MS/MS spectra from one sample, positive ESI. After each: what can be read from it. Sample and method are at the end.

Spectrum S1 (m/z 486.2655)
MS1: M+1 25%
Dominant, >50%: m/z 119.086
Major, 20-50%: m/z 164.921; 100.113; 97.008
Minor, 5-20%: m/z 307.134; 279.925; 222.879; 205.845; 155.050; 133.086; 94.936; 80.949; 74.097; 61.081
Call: Small ions: 133.086 C6H13O3+, 119.086 C9H11+, 100.113 C6H14N+. Tentative formulas, best first: C31H36NO4+, score 0.13. RT 1.3 min. CE 27.5.

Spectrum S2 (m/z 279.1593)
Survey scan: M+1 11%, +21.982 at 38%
Dominant, >50%: m/z 149.024 [C8H5O3+]
Major, 20-50%: m/z 80.949; 57.071 [C4H9+]
Minor, 5-20%: m/z 209.081 [C11H13O4+ (loss of C5H10)]; 191.071 [C11H11O3+ (loss of C5H12O)]; 167.034 [C8H7O4+]; 151.112 [C10H15O+]
Trace, <5%: m/z 219.057; 179.107 [C11H15O2+]; 145.101; 123.081 [C8H11O+]; 95.086; 93.070; 81.071 [C6H9+]
Call: Best ion formula, uncertain: C16H23O4+. Class: Benzene and substituted derivatives. Confidence 0.68. RT 1.2 min. CE 27.5.
Chance of each structure for C16H22O4 [M+H]+: Diisobutyl phthalate, CC(C)COC(=O)c1ccccc1C(=O)OCC(C)C: 0.09; Dibutyl phthalate, CCCCOC(=O)c1ccccc1C(=O)OCCCC: 0.03; other: 0.88

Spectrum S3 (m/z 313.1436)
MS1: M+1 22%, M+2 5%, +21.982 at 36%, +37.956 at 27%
Dominant, >50%: m/z 91.055 [C7H7+]
Major, 20-50%: m/z 149.024 [C8H5O3+]
Minor, 5-20%: m/z 80.949
Trace, <5%: m/z 215.084; 209.081 [C11H13O4+]; 191.071 [C11H11O3+]; 159.021
Call: Likely Benzyl butyl phthalate, CCCCOC(=O)c1ccccc1C(=O)OCc1ccccc1 or a close isomer (C19H20O4, [M+H]+). Class: Benzene and substituted derivatives. Confidence 0.82. RT 1.3 min. CE 27.5.
Chance of each structure for C19H20O4 [M+H]+: Benzyl butyl phthalate, CCCCOC(=O)c1ccccc1C(=O)OCc1ccccc1: 0.82; other: 0.18

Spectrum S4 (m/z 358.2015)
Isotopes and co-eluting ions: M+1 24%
Dominant, >50%: m/z 135.092; 115.039 [C5H7O3+]; 91.055 [C7H7+]
Major, 20-50%: m/z 215.083; 153.091 [C9H13O2+]; 149.024 [C8H5O3+]; 97.007; 87.045 [C4H7O2+]
Minor, 5-20%: m/z 358.199 [C21H28NO4+ precursor]; 350.114; 326.216; 258.973; 222.879; 194.801; 175.097 [C8H15O4+]; 155.107 [C9H15O2+]; 150.009; 80.949
Call: Best ion formula, uncertain: C21H28NO4+. This scan alone may not settle the call. Confidence 0.78. RT 1.2 min. CE 27.5.

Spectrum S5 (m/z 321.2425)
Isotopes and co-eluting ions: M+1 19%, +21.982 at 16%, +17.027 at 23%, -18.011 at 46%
Dominant, >50%: m/z 175.148 [C13H19+]; 119.086 [C9H11+]
Major, 20-50%: m/z 209.152; 161.132 [C12H17+]; 159.118 [C12H15+]; 135.117 [C10H15+]; 133.102 [C10H13+]; 125.097 [C8H13O+]; 121.102 [C9H13+]; 111.081 [C7H11O+]; 109.065 [C7H9O+]; 99.045 [C5H7O2+]; 97.009; 95.086 [C7H11+]; 93.070 [C7H9+]; 85.065 [C5H9O+]; 82.946; 81.071 [C6H9+]
Call: Likely formula C20H32O3 ([M+H]+, ion C20H33O3+). Confidence 0.72. RT 1.1 min. CE 27.5.

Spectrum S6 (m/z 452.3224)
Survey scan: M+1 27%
Dominant, >50%: m/z 163.133 [C8H19O3+]; 155.071 [C8H11O3+]; 145.123 [C8H17O2+]; 89.060 [C4H9O2+]
Major, 20-50%: m/z 317.196; 217.107 [C10H17O5+]; 157.086 [C8H13O3+]; 133.086 [C6H13O3+]; 80.949; 65.900; 65.898
Minor, 5-20%: m/z 255.160; 239.150 [C10H23O6+]; 173.081 [C8H13O4+]; 107.071 [C4H11O3+]; 97.007; 82.946; 57.071 [C4H9+]
Call: Tentatively Bis[2-(2-butoxyethoxy)ethyl] hexandioate, CCCCOCCOCCOC(=O)CCCCC(=O)OCCOCCOCCCC (C22H42O8, [M+NH4]+). Confidence 0.69. RT 1.2 min. CE 27.5.
Chance of each structure for C22H42O8 [M+NH4]+: Bis[2-(2-butoxyethoxy)ethyl] hexandioate, CCCCOCCOCCOC(=O)CCCCC(=O)OCCOCCOCCCC: 0.69; other: 0.31

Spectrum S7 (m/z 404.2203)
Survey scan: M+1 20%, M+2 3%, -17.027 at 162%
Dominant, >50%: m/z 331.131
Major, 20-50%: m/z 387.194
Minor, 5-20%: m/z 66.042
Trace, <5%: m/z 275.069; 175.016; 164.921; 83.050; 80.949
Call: Reads as metal adduct ion. Confidence 0.57. RT 1.4 min. CE 27.5.

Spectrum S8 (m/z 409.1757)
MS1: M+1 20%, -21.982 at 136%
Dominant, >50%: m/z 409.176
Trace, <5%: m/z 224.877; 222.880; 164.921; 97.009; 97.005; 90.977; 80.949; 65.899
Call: Best ion formula, uncertain: C21H26N2NaO5+. Another ion of the same compound would help confirm this. RT 1.4 min. CE 27.5.

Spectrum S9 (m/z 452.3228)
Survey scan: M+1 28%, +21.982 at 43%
Dominant, >50%: m/z 163.133 [C8H19O3+ (piece *OCCOCCOCCCC)]; 155.071 [C8H11O3+]; 145.123 [C8H17O2+ (piece *CCOCCOCCCC)]; 89.060 [C4H9O2+]
Major, 20-50%: m/z 317.196; 217.107 [C10H17O5+]; 133.086 [C6H13O3+]
Minor, 5-20%: m/z 255.160; 239.150 [C10H23O6+]; 173.081 [C8H13O4+]; 157.086 [C8H13O3+]; 149.118 [C7H17O3+]; 111.045 [C6H7O2+]; 107.071 [C4H11O3+]; 97.006; 82.946; 80.949; 57.071 [C4H9+ (piece *CCCC)]
Call: Likely Bis[2-(2-butoxyethoxy)ethyl] hexandioate, CCCCOCCOCCOC(=O)CCCCC(=O)OCCOCCOCCCC (C22H42O8, [M+NH4]+). Confidence 0.71. RT 1.4 min. CE 27.5.
Chance of each structure for C22H42O8 [M+NH4]+: Bis[2-(2-butoxyethoxy)ethyl] hexandioate, CCCCOCCOCCOC(=O)CCCCC(=O)OCCOCCOCCCC: 0.71; other: 0.29

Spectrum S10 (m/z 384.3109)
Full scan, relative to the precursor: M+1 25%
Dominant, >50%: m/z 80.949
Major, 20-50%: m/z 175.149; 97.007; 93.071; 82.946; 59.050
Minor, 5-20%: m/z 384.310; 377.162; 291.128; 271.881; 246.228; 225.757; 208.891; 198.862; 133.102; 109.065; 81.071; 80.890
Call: Small ions: 133.102 C10H13+, 109.065 C7H9O+, 93.071 C7H9+. RT 1.1 min. CE 27.5.

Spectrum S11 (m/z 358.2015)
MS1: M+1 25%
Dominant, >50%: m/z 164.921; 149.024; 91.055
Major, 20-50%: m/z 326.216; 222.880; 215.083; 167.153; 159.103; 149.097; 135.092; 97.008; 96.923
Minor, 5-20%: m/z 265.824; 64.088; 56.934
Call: Best ion formula, uncertain: C21H28NO4+. This scan alone may not settle the call. Much of the strong signal is not assigned to this ion. RT 1.4 min. CE 27.5.

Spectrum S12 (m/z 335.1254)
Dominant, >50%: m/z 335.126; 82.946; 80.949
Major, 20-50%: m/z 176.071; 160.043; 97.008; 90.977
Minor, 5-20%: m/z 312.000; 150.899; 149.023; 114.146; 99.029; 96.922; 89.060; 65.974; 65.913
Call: Ion formula C19H20NaO4+; adduct and structure open. Another ion of the same compound would help confirm this. Much of the strong signal is not assigned to this ion. The spectrum may be mixed. RT 1.3 min. CE 27.5.

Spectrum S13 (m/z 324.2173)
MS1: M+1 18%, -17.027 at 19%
Dominant, >50%: m/z 149.024 [C8H5O3+]; 97.008; 80.949
Major, 20-50%: m/z 195.123; 101.097 [C6H13O+]; 89.060; 82.946; 59.050 [C3H7O+]; 57.071 [C4H9+]
Minor, 5-20%: m/z 283.218; 172.807; 140.904; 133.086; 124.904; 101.060 [C5H9O2+]; 101.024 [C4H5O3+]; 81.070 [C6H9+]; 80.983
Call: Likely formula C18H26O4 ([M+NH4]+, ion C18H30NO4+). Class: Benzene and substituted derivatives. Confidence 0.82. RT 1.4 min. CE 27.5.
Chance of each structure for C18H26O4 [M+NH4]+: Dipentyl phthalate, CCCCCOC(=O)c1ccccc1C(=O)OCCCCC: 0.30; Monoisodecyl phthalate, CC(C)CCCCCCCOC(=O)c1ccccc1C(=O)O: 0.04; other: 0.66

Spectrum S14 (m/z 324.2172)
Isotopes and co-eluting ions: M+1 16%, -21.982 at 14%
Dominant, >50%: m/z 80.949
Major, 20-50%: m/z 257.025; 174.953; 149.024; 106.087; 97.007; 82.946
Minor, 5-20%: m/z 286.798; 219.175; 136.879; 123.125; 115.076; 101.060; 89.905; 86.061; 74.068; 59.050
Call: Best ion formula, uncertain: C18H30NO4+. Much of the strong signal is not assigned to this ion. RT 1.2 min. CE 27.5.

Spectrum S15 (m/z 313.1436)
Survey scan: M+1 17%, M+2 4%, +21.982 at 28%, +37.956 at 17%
Dominant, >50%: m/z 91.055 [C7H7+]; 80.949
Major, 20-50%: m/z 149.024 [C8H5O3+]
Minor, 5-20%: m/z 209.081 [C11H13O4+]; 191.071 [C11H11O3+]; 159.021; 138.907
Trace, <5%: m/z 215.084; 196.866; 59.050; 57.071
Call: Likely Benzyl butyl phthalate, CCCCOC(=O)c1ccccc1C(=O)OCc1ccccc1 or a close isomer (C19H20O4, [M+H]+). Class: Benzene and substituted derivatives. Confidence 0.80. RT 1.1 min. CE 27.5.
Chance of each structure for C19H20O4 [M+H]+: Benzyl butyl phthalate, CCCCOC(=O)c1ccccc1C(=O)OCc1ccccc1: 0.80; other: 0.20

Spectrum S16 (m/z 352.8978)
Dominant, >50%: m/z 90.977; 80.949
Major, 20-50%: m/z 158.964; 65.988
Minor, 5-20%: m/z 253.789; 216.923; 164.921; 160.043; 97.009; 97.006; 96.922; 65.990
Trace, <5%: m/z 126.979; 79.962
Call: Reads as inorganic or metal-containing ion. Confidence 0.80. RT 1.3 min. CE 27.5.

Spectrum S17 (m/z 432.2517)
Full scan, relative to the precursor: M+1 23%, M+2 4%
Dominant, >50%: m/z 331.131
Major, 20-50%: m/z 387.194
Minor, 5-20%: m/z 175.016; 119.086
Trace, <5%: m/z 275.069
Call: Mass differences fit C2H7N to 387.194. Tentative formulas, best first: C21H39NO6P+, score 0.84. If right, neutral C21H38NO6P, [M+H]+. Under C21H39NO6P+: fragments: 387.194 C19H32O6P+, 331.131 C15H24O6P+, 275.069 C11H16O6P+, 175.016 C6H8O4P+, 119.086 C9H11+. RT 1.4 min. CE 27.5.

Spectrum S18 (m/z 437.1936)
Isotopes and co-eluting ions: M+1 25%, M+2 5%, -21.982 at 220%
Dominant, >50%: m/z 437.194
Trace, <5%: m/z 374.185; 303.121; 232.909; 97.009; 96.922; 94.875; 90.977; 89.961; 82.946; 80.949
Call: Best ion formula, uncertain: C24H30NaO6+. This scan alone may not settle the call. RT 1.2 min. CE 27.5.

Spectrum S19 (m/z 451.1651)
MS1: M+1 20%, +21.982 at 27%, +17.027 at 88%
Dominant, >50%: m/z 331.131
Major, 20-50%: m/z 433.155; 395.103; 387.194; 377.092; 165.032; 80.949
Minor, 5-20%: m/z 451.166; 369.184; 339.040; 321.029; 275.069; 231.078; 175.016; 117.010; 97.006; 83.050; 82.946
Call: Mass differences fit H2O to 433.155, C4H8 to 395.103. Tentative formulas, best first: C19H33O8P2+, score 0.80; C20H33ClO7P+, score 0.09. If right, neutral C19H32O8P2, [M+H]+. Under C19H33O8P2+: main product ions: 433.155 C19H31O7P2+, 395.103 C15H25O8P2+, 377.092 C15H23O7P2+, 369.184 C19H30O5P+, 339.040 C11H17O8P2+, 321.029 C11H15O7P2+, 231.078 C10H16O4P+, 175.016 C6H8O4P+, 165.032 C5H10O4P+, 97.006 CH6O3P+, 83.050 C5H7O+. RT 1.1 min. CE 27.5.

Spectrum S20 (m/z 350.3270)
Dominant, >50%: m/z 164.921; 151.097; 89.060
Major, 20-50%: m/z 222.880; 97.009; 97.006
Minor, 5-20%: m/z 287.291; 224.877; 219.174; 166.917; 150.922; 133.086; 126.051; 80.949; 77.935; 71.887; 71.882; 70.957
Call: Best ion formula, uncertain: C19H44NO4+. This scan alone may not settle the call. Much of the strong signal is not assigned to this ion. The spectrum may be mixed. RT 1.3 min. CE 27.5.

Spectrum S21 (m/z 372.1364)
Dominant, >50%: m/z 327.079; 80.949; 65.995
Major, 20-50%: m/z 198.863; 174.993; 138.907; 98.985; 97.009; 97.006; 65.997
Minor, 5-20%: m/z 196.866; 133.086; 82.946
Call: Mass differences fit C2H7N to 327.079. Small ions: 133.086 C6H13O3+. The spectrum may be mixed. RT 1.3 min. CE 27.5.

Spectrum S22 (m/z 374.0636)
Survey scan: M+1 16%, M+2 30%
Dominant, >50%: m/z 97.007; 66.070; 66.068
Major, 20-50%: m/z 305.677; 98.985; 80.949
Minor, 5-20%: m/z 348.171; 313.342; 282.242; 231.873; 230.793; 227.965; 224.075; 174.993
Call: Reads as inorganic or metal-containing ion. This scan alone may not settle the call. Confidence 0.78. RT 1.3 min. CE 27.5.

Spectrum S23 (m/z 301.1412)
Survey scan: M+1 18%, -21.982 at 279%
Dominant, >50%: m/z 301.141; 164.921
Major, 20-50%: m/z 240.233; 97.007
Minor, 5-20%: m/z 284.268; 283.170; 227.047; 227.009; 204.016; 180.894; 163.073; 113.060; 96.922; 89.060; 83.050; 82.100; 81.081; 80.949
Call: Best ion formula, uncertain: C16H22NaO4+. This scan alone may not settle the call. Much of the strong signal is not assigned to this ion. RT 1.3 min. CE 27.5.

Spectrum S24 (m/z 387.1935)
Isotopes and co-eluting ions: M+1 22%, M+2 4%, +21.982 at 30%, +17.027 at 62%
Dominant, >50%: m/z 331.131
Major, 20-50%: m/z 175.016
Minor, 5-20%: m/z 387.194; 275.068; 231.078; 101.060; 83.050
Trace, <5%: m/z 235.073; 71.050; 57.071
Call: Best ion formula, uncertain: C21H27N2O5+. RT 1.2 min. CE 27.5.

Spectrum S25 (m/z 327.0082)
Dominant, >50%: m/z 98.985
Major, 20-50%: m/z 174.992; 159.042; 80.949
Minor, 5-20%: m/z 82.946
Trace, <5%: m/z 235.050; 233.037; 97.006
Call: Best ion formula, uncertain: C9H19Cl3O4P+. The spectrum may be mixed. RT 1.2 min. CE 27.5.

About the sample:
Organism: Homo sapiens
Instrument: Thermo Q Exactive Orbitrap
Study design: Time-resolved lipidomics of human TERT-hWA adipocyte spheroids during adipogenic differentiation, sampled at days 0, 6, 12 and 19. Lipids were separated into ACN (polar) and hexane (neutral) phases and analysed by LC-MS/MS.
Material: Adipocyte spheroids
Treatment: adipogenic differentiation cocktail
Time: day 19
Extract: ACN phase
Strain: TERT-hWA
Method: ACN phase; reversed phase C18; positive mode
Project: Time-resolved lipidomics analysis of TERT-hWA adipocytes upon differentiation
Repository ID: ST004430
